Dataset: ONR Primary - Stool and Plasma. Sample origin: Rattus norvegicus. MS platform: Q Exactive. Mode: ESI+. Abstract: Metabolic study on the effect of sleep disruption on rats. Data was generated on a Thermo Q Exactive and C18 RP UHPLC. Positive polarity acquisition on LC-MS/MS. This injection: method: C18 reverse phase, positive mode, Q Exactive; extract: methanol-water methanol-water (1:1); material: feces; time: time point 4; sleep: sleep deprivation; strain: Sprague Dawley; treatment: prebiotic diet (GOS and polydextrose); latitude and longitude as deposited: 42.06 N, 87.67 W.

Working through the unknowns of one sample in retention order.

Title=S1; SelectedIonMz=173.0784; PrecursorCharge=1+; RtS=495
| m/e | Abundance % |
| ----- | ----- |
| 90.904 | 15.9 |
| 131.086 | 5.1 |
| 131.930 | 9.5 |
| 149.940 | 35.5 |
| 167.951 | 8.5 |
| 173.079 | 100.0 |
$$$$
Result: Reads as inorganic or metal-containing ion. This scan alone may not settle the call. Estimated probability 0.78.

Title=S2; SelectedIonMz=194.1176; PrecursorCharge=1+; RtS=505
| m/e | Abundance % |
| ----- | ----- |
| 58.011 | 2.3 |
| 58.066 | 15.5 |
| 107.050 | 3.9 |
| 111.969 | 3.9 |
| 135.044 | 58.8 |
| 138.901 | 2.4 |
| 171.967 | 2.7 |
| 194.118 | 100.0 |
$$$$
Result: [M]+ of C11H16NO2; best candidate, uncertain: (4-carboxyphenyl)methyl-trimethylazanium, C[N+](C)(C)Cc1ccc(C(=O)O)cc1. Estimated probability 0.58.
Annotated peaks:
  194.118 precursor
  135.044 C8H7O2+ loss of C3H9N
  107.050 C7H7O+ loss of C4H9NO
  58.066 C3H8N+
Ranked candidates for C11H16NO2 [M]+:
  (4-carboxyphenyl)methyl-trimethylazanium, C[N+](C)(C)Cc1ccc(C(=O)O)cc1: 58%
  (3-carboxyphenyl)methyl-trimethylazanium, C[N+](C)(C)Cc1cccc(C(=O)O)c1: 6%
  none of these: 36%

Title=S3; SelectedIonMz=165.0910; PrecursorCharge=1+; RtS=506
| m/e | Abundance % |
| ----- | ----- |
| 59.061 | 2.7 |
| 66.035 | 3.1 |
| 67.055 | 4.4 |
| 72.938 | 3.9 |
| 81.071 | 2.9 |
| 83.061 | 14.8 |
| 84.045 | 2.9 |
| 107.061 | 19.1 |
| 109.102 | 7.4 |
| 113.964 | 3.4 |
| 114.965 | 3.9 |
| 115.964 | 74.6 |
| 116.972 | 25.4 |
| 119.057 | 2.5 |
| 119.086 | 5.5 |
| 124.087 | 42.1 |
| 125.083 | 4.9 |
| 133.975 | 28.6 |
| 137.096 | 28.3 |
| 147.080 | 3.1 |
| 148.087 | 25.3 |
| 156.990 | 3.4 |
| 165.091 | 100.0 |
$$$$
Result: Best ion formula, uncertain: C10H13O2+.

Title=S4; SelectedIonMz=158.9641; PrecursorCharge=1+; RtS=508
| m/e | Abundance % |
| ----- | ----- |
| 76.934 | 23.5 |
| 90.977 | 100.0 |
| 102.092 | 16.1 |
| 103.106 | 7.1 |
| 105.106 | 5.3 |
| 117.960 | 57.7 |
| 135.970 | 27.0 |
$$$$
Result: Reads as inorganic or metal-containing ion. Estimated probability 0.80.

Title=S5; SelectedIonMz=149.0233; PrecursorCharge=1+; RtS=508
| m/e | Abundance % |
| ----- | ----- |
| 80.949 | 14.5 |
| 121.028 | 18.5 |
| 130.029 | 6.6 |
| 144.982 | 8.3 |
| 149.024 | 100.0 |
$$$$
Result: The ion is C8H5O3+.

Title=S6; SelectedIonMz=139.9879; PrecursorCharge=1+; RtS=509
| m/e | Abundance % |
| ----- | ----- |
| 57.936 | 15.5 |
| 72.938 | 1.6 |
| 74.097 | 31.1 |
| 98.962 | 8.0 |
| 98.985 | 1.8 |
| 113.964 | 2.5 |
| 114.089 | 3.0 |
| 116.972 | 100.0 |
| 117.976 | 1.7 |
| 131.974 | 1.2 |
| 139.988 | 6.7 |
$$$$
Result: Reads as inorganic or metal-containing ion. Estimated probability 0.80.

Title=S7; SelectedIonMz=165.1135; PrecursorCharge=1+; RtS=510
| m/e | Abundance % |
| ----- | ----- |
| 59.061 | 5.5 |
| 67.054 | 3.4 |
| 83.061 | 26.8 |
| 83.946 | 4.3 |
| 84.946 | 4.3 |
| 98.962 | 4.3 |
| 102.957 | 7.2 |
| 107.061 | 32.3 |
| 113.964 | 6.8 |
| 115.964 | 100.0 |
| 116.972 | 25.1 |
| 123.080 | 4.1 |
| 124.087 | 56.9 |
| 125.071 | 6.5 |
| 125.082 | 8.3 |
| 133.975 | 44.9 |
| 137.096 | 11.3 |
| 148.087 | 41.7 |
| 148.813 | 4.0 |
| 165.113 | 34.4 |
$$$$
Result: Best ion formula, uncertain: C8H13N4+.

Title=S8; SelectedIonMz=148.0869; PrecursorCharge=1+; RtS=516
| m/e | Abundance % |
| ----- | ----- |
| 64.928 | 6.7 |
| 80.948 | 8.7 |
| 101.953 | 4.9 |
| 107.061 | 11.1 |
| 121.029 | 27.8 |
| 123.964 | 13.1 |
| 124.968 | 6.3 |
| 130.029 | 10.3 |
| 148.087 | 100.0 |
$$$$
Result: Best ion formula, uncertain: C8H10N3+.

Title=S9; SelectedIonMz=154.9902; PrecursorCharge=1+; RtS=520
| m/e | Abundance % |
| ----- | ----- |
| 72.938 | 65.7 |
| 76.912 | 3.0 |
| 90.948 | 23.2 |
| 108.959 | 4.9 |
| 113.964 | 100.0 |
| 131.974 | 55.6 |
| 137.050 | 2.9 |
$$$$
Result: Reads as inorganic or metal-containing ion. Estimated probability 0.80.

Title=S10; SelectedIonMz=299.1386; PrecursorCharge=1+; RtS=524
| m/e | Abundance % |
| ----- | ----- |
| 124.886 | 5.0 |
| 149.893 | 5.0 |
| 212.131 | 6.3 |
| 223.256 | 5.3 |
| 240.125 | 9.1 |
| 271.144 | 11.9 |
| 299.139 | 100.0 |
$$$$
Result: Best ion formula, uncertain: C17H19N2O3+. This scan alone may not settle the call.

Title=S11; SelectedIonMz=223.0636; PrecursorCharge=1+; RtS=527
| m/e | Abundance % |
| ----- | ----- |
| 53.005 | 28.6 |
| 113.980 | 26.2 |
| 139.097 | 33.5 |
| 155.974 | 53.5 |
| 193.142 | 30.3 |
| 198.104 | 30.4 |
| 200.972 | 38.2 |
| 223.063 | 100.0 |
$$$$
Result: Reads as inorganic or metal-containing ion. This scan alone may not settle the call. Estimated probability 0.78.

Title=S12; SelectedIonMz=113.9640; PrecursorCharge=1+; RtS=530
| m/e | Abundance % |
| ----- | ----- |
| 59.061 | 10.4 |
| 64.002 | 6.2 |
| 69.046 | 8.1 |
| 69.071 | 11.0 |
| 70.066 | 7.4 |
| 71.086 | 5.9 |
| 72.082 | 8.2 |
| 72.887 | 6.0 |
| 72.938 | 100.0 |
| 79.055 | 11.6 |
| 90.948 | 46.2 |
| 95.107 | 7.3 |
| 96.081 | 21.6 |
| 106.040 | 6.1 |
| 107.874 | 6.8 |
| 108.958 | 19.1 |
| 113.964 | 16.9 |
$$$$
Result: Probably not a sample metabolite as such: iron adduct ion, FeC2H4NO+. Estimated probability 0.97.

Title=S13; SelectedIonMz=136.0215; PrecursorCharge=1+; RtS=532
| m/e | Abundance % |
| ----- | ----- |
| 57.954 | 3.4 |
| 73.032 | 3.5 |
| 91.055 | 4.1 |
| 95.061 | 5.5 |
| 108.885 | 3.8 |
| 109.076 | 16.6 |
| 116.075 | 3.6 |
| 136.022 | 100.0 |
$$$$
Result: Unassigned.

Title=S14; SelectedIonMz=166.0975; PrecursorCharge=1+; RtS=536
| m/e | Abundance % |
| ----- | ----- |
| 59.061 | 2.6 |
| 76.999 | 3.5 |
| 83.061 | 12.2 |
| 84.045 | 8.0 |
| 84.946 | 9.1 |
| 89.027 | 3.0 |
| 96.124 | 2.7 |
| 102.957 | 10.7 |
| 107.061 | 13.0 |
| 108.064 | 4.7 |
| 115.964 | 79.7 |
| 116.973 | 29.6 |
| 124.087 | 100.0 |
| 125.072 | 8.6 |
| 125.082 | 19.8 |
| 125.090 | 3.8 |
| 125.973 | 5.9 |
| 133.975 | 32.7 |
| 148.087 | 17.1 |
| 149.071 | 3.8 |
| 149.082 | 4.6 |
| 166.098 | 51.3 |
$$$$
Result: The ion is C8H12N3O+. This scan alone may not settle the call.

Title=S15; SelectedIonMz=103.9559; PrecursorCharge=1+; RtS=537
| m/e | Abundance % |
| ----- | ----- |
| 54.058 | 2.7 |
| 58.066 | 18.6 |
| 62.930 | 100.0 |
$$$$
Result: Reads as inorganic or metal-containing ion. This scan alone may not settle the call. Estimated probability 0.78.

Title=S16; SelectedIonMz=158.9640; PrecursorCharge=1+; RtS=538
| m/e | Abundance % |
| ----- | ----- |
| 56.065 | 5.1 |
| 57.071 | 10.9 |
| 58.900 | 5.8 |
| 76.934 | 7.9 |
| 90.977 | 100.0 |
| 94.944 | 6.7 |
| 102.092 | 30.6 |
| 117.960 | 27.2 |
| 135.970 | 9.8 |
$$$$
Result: Reads as inorganic or metal-containing ion. This scan alone may not settle the call. Estimated probability 0.78.

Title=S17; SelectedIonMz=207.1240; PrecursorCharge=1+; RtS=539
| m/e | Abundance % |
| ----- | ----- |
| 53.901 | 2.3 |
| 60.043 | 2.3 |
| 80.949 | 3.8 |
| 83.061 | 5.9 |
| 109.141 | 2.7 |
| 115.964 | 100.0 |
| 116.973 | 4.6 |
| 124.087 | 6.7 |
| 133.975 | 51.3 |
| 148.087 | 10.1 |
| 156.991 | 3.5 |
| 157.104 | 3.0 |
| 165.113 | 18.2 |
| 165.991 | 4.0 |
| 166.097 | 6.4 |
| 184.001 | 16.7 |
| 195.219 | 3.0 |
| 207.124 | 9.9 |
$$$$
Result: The ion is C10H15N4O+. Another ion of the same compound would help confirm this. Some main peaks are unassigned, so the spectrum may be mixed.

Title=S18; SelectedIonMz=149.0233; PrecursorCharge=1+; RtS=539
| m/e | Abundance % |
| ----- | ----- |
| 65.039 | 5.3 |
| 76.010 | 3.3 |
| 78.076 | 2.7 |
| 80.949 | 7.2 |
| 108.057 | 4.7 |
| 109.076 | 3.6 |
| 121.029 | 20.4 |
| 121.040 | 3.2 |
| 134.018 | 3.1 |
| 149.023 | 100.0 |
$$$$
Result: The ion is C8H5O3+.

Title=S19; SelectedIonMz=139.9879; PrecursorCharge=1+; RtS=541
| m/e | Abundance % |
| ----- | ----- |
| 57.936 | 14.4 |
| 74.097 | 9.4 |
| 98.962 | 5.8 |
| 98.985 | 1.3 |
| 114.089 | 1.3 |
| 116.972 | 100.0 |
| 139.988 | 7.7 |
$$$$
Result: Reads as inorganic or metal-containing ion. Estimated probability 0.80.
